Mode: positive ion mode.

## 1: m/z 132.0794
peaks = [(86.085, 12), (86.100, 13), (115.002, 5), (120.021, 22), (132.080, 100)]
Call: Ion formula probably C9H10N+. This scan alone may not settle the call. tR 2.9 min.

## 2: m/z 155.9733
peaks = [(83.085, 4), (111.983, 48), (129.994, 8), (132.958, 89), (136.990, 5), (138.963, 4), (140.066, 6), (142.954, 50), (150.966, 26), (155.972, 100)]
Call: Reads as inorganic or metal-containing ion. tR 2.9 min.

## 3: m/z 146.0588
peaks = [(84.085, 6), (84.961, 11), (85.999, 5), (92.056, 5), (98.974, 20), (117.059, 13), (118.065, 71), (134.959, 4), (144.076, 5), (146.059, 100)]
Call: Ion formula probably C9H8NO+. This scan alone may not settle the call. tR 2.9 min.
Peak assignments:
  146.059 = precursor
  118.065 = C8H8N+ (CO lost)

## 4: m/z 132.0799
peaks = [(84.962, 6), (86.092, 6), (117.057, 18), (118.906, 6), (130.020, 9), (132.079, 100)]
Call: Composition C9H10N+; not identified further. tR 2.9 min.

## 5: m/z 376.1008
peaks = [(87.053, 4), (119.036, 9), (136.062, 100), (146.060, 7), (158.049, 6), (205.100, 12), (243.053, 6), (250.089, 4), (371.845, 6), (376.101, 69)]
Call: Ion C12H19N5O7P+, likely [M+H]+ of C12H18N5O7P; structure open. Class: Purine nucleotides. This scan alone may not settle the call. tR 2.9 min.
Ranked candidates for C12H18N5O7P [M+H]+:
  21% CCOP(=O)(O)OCC1OC(n2cnc3c(N)ncnc32)C(O)C1O
  79% something else
Peak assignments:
  376.101 = precursor
  243.053 = C9H12N2O4P+ (C3H7N3O3 lost)
  146.060 = C9H8NO+

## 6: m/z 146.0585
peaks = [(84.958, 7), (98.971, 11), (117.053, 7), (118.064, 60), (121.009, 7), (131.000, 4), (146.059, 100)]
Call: Ion formula probably C9H8NO+. This scan alone may not settle the call. tR 2.9 min.
Peak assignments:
  146.059 = precursor
  118.064 = C8H8N+ (CO lost)

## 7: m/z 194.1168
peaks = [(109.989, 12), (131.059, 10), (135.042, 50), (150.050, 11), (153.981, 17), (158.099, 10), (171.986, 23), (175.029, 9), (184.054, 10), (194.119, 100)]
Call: Neutral losses: C3H9N to 135.042. No formula scored well. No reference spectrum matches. tR 2.9 min.

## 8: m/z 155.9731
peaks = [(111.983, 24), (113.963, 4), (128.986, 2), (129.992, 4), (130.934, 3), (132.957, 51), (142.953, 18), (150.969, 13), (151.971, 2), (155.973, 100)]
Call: Reads as inorganic or metal-containing ion. tR 2.9 min.

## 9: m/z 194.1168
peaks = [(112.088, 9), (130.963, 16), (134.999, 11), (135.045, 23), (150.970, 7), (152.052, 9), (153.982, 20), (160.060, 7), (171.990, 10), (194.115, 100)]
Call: Ion C11H16NO2+, likely [M+H]+ of C11H15NO2; structure open. tR 2.9 min.

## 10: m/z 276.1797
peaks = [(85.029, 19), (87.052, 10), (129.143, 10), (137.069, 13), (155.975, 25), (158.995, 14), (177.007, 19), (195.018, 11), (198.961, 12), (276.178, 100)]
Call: Ion formula probably C13H26NO5+. This scan alone may not settle the call. tR 2.9 min.

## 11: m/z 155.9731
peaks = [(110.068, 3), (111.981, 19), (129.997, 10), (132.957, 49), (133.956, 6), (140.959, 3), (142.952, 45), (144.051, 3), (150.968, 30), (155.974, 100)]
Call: Reads as inorganic or metal-containing ion. tR 2.9 min.

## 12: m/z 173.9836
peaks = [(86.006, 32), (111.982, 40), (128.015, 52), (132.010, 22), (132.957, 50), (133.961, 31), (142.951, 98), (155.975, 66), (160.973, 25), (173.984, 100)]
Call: Reads as inorganic or metal-containing ion. This scan alone may not settle the call. tR 2.9 min.

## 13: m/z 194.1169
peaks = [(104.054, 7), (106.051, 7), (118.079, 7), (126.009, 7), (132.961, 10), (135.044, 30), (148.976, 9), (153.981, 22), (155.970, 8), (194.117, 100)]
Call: Ion formula probably C11H16NO2+. tR 3.0 min.

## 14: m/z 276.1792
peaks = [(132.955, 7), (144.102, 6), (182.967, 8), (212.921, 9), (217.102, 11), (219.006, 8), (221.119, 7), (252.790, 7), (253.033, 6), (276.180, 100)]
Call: Ion formula probably C13H26NO5+. This scan alone may not settle the call. tR 3.0 min.

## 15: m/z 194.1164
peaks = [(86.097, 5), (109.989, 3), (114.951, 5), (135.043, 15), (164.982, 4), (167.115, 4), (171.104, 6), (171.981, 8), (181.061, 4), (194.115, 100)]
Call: Ion formula probably C11H16NO2+. tR 3.0 min.

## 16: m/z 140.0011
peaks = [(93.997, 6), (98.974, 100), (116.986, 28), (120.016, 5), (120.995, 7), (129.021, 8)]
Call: Ion formula probably C2H6NO4S+. tR 3.0 min.
Peak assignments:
  98.974 = H3O4S+ (C2H3N lost)

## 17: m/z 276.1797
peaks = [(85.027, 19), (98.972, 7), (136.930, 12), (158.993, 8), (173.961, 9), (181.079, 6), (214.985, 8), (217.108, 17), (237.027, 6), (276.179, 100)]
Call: Ion formula probably C13H26NO5+. tR 3.0 min.

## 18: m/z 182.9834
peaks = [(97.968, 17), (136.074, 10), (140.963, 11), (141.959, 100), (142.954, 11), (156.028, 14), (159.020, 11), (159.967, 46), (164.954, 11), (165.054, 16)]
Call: Reads as inorganic or metal-containing ion. This scan alone may not settle the call. tR 3.0 min.

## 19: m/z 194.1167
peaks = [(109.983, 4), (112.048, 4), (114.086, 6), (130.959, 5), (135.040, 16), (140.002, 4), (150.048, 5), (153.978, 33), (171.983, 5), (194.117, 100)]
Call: Ion formula probably C11H16NO2+. This scan alone may not settle the call. tR 3.0 min.

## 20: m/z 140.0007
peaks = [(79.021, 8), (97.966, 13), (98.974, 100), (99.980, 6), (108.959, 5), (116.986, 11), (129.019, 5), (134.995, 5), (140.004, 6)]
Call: Reads as inorganic or metal-containing ion. tR 3.0 min.

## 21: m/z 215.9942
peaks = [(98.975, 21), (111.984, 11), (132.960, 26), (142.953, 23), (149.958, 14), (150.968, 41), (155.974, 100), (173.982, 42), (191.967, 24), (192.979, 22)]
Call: Reads as inorganic or metal-containing ion. This scan alone may not settle the call. tR 3.0 min.

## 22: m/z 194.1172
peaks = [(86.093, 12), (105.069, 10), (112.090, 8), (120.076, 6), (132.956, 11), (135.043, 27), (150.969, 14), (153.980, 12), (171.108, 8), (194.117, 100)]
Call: Ion formula probably C11H16NO2+. tR 3.0 min.

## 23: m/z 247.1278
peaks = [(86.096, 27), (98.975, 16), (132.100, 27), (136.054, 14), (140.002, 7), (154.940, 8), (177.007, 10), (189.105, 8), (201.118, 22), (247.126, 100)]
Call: Ion formula probably C10H19N2O5+. tR 3.0 min.

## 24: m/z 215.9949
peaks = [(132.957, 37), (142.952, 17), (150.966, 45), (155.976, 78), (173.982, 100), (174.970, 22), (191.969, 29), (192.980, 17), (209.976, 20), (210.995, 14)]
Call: Reads as inorganic or metal-containing ion. tR 3.0 min.

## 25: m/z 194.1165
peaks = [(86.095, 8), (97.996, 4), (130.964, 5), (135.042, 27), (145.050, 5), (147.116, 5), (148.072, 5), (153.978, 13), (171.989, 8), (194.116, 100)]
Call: Ion C11H16NO2+, likely [M+H]+ of C11H15NO2; structure open. tR 3.0 min.

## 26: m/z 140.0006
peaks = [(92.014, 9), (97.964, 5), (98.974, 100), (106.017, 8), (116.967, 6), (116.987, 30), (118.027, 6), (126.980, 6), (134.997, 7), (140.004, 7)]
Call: Reads as inorganic or metal-containing ion. tR 3.0 min.

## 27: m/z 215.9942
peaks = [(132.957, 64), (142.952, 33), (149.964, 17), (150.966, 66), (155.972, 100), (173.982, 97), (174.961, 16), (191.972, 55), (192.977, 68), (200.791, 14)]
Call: Reads as inorganic or metal-containing ion. tR 3.0 min.

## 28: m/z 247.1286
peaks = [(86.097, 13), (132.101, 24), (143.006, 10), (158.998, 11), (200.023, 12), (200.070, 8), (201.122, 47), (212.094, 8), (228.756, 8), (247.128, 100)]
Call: Ion formula probably C10H19N2O5+. This scan alone may not settle the call. tR 3.0 min.

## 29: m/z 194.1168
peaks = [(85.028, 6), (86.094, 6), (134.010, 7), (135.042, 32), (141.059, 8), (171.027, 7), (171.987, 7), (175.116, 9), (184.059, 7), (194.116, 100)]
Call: Ion formula probably C11H16NO2+. tR 3.1 min.

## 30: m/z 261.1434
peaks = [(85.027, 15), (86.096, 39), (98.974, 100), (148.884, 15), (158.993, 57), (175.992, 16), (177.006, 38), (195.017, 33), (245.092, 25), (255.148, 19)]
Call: Composition C11H21N2O5+; not identified further. This scan alone may not settle the call. Much of the strong signal is not assigned to this ion. tR 3.1 min.

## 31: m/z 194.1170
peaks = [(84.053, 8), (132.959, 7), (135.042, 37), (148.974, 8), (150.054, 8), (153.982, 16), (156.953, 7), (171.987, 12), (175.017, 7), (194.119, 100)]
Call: Neutral losses: C3H9N to 135.042. No formula scored well. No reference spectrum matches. tR 3.1 min.

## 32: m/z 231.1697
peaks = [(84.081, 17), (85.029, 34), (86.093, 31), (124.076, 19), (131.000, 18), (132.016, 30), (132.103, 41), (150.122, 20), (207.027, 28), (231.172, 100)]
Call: Low-mass fragments fit 85.029 C4H5O2+, 84.081 C5H10N+. Possible markers: 84.081 (lysine or pipecolate immonium). No formula scored well. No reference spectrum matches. tR 3.1 min.

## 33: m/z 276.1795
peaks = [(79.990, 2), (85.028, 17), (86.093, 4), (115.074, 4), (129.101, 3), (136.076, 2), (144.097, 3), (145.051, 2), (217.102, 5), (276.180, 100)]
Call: Ion formula probably C13H26NO5+. tR 3.1 min.
Peak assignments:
  276.180 = precursor
  136.076 = C8H10NO+ (C5H16O4 lost)
  115.074 = C6H11O2+ (C7H15NO3 lost)
  85.028 = C4H5O2+ (C9H21NO3 lost)

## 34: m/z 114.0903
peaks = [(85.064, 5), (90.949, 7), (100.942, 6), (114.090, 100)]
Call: Ion formula probably C6H12NO+. tR 3.1 min.

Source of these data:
Sample origin: Mus musculus
Mass spectrometer: maXis
Health: autism spectrum disorder model
Project: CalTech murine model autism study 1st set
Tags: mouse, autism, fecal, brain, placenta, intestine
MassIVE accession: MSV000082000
